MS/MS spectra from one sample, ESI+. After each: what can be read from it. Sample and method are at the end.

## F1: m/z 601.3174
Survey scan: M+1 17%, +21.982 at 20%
Intense, > 33 %:
70.0652 [C4H8N+]
Moderate, 8–33 %:
72.0808 [C4H10N+]; 302.1353 [C14H22O7+•]; 388.0517; 141.1026 [C7H13N2O+]; 329.7228; 404.3789; 145.9896; 395.2324 [C24H31N2O3+]; 83.0227; 185.1637; 168.0531 [C7H8N2O3+•]
Result: C26H45N6O10+; most likely C26H44N6O10 as [M+H]+. No structure assigned. A better scan would help confirm this. (p = 0.92). Eluted at 7.1 min. CE 50.

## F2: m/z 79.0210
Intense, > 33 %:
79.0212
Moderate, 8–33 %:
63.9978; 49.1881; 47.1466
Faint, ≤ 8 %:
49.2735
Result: Ion formula C2H7OS+; adduct and structure open. A better scan would help confirm this. Eluted at 7.1 min. CE 50.

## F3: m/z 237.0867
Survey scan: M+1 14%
Intense, > 33 %:
146.0597 [C9H8NO+]
Moderate, 8–33 %:
92.7627
Result: Ion formula C11H13N2O4+; adduct and structure open. A better scan would help confirm this. (p = 0.97). Eluted at 7.2 min. CE 50.
Structure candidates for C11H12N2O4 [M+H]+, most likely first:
- 3-(3-hydroxy-2-oxo-2,3-dihydro-1H-indol-3-yl)-alanine, NC(CC1(O)C(=O)Nc2ccccc21)C(=O)O 31%
- O=C(O)C(Cc1c[nH]c2ccc(O)cc12)NO 5%
- Formylkynurenine, NC(CC(=O)c1ccccc1NC=O)C(=O)O 4%
- something else 60%

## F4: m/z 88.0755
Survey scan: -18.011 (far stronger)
Intense, > 33 %:
88.0755 [precursor]; 70.0650 [C4H8N+]
Moderate, 8–33 %:
43.0178 [C2H3O+]; 48.1486
Result: Ion formula C4H10NO+; adduct and structure open. May be an in-source fragment. (p = 1.00). Eluted at 7.2 min. CE 50.

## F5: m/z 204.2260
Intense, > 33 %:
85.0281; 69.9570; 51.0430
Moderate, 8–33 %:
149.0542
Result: Ion formula probably C10H27N4+. The selected precursor is its M+1 isotope peak. Eluted at 7.2 min. CE 50.

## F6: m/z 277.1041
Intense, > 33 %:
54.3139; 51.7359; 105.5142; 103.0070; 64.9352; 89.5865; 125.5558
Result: Ion formula probably C10H22KO6+. This ion alone may not settle the call. Much of the strong signal is not assigned to this ion. Eluted at 7.1 min. CE 50.

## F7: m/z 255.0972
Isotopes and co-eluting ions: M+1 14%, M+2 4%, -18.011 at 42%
Intense, > 33 %:
123.0553 [C6H7N2O+]
Moderate, 8–33 %:
143.3190; 96.4748; 62.9874; 138.5076
Faint, ≤ 8 %:
151.9710; 68.6799; 94.1781; 51.7351; 64.3847; 52.7140
Result: Ion formula probably C11H15N2O5+. (p = 0.79). Eluted at 7.1 min. CE 50.

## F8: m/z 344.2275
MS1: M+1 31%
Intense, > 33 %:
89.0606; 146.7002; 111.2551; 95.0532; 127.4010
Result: Ion formula probably C14H34NO8+. A better scan would help confirm this. Much of the strong signal is not assigned to this ion. Eluted at 7.2 min. CE 50.

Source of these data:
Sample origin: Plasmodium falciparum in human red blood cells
Mass spectrometer: Thermo Orbitrap Exploris 240
This injection: time: 8 h; health: infected; strain: PfD7-GFP; material: red blood cells; treatment: vehicle (DMSO); chromatography: HILIC; Atlantis Premier BEH Z-HILIC (100 x 2.1mm, 1.7um)
Data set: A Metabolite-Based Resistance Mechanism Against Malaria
